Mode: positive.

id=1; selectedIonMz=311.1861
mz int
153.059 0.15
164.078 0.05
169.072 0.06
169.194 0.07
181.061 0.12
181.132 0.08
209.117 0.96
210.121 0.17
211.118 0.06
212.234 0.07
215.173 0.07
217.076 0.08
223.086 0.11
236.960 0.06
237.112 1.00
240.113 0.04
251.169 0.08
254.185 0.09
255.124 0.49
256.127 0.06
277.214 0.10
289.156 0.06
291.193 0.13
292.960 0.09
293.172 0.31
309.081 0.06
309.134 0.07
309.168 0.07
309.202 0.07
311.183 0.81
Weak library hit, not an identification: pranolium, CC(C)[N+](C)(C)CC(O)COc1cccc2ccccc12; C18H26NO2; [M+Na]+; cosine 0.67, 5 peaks. Losses from the precursor: C4H8 to 255.124. Low-mass fragments fit 169.194 C12H25+. Retention time: 4.9 min.

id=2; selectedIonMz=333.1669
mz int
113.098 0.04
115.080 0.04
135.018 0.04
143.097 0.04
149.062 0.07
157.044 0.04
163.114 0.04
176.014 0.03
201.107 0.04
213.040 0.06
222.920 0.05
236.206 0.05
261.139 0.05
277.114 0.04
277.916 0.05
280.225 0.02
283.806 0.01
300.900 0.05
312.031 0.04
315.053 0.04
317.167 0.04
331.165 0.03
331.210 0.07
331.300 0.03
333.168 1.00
Best ion formula, uncertain: C17H26NaO5+. Another ion of the same compound would help confirm this. Retention time: 4.9 min.

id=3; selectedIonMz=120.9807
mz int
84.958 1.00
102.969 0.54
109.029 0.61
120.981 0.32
Reads as inorganic or metal-containing ion. A better scan would help confirm this. Retention time: 4.9 min.

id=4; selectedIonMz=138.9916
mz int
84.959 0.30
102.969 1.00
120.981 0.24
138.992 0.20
Reads as calcium adduct ion (CaCH7O5+). Retention time: 4.9 min.

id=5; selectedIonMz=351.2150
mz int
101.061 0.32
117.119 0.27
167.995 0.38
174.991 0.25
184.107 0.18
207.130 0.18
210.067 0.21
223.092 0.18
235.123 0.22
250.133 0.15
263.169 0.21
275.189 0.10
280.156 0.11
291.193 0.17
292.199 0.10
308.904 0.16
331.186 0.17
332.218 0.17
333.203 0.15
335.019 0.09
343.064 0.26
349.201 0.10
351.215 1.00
Losses from the precursor: H2O to 333.203, C2H4O2 to 291.193. Retention time: 4.9 min.

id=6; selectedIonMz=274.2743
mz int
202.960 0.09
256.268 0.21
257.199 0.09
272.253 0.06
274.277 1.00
Best ion formula, uncertain: C16H36NO2+. Retention time: 4.9 min.

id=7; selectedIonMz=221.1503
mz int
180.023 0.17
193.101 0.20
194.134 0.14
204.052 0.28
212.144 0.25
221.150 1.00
Best ion formula, uncertain: C12H22NaO2+. Another ion of the same compound would help confirm this. Retention time: 4.9 min.

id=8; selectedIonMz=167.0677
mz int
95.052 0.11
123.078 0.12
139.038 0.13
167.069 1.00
Ion C7H12NaO3+, likely [M+Na]+ of C7H12O3; structure open. Retention time: 5.0 min.
Annotated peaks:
- 123.078 C6H12NaO+ (CO2 lost)
- 139.038 C5H8NaO3+ (C2H4 lost)
- 167.069 C7H12NaO3+ (precursor)
Candidates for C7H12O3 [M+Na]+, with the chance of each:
- Ethyl 2-methylacetoacetate, CCOC(=O)C(C)C(C)=O, p=0.28
- not listed, p=0.72

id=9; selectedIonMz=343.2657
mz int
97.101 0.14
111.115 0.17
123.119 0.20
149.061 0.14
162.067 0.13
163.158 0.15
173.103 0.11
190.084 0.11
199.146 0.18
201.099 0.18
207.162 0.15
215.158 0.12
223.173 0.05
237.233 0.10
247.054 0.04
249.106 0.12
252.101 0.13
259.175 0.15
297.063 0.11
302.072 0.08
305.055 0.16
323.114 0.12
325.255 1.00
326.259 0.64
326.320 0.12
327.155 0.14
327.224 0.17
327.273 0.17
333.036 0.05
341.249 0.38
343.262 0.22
Tentative formulas, best first: C23H35O2+, score 0.88. Assuming C23H35O2+: assigned ions: 325.255 C23H33O+, 199.146 C15H19+, 149.061 C9H9O2+, 111.115 C8H15+, 97.101 C7H13+. Losses from the precursor: H2O to 325.255. Retention time: 5.0 min.

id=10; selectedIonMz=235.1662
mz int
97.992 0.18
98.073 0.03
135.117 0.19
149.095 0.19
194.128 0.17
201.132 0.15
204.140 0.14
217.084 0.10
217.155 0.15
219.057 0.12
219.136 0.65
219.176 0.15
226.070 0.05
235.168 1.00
Best ion formula, uncertain: C13H24NaO2+. Another ion of the same compound would help confirm this. Retention time: 5.1 min.
Annotated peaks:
- 135.117 C10H15+
- 217.155 C13H22NaO+ (H2O lost)
- 219.136 C12H20NaO2+ (CH4 lost)
- 235.168 C13H24NaO2+ (precursor)

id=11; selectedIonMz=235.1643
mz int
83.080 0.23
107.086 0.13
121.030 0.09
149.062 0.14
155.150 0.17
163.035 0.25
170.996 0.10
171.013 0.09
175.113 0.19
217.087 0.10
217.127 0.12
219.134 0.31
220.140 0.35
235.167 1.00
Best ion formula, uncertain: C13H24NaO2+. Another ion of the same compound would help confirm this. Retention time: 5.1 min.

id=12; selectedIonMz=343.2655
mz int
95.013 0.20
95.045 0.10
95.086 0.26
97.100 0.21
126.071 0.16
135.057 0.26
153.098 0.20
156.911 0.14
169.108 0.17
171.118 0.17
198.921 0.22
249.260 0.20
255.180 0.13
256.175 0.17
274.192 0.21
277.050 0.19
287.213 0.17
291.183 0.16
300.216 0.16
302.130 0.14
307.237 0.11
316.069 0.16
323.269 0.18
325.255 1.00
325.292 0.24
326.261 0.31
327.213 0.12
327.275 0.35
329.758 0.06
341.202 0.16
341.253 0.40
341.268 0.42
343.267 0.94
Losses from the precursor: H2O to 325.255. Low-mass fragments fit 97.100 C7H13+, 95.086 C7H11+. Retention time: 5.2 min.

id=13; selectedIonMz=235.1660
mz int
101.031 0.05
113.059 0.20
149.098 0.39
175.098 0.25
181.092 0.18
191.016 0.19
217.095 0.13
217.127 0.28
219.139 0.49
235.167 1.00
Best ion formula, uncertain: C13H24NaO2+. Another ion of the same compound would help confirm this. Retention time: 5.2 min.

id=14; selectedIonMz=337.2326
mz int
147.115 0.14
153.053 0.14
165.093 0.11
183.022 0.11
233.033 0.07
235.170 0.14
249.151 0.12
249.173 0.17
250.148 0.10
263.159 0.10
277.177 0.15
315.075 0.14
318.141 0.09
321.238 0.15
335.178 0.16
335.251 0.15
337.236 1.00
Best ion formula, uncertain: C18H34NaO4+. Another ion of the same compound would help confirm this. Retention time: 5.2 min.

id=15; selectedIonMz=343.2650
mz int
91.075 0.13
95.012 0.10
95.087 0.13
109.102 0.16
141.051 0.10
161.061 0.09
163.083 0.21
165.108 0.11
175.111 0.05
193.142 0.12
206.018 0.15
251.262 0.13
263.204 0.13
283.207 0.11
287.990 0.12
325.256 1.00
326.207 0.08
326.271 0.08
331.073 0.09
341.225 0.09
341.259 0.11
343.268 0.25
Tentative formulas, best first: C23H35O2+, score 0.90. Assuming C23H35O2+: fragments: 325.256 C23H33O+, 283.207 C20H27O+, 263.204 C17H27O2+, 175.111 C12H15O+, 161.061 C10H9O2+, 109.102 C8H13+, 95.087 C7H11+, 95.012 C5H3O2+, 91.075 C4H11O2+. Losses from the precursor: H2O to 325.256. Retention time: 5.2 min.

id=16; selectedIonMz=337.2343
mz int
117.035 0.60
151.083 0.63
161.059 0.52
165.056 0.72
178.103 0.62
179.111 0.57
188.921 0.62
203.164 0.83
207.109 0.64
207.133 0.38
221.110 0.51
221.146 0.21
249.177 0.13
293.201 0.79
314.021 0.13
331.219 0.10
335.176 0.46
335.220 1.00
Best ion formula, uncertain: C18H34NaO4+. Another ion of the same compound would help confirm this. Retention time: 5.2 min.

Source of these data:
MS platform: maXis
Method: C18 reverse phase, ESI positive, maXis
Run type: blank
Study: Shiseido skin samples
Repository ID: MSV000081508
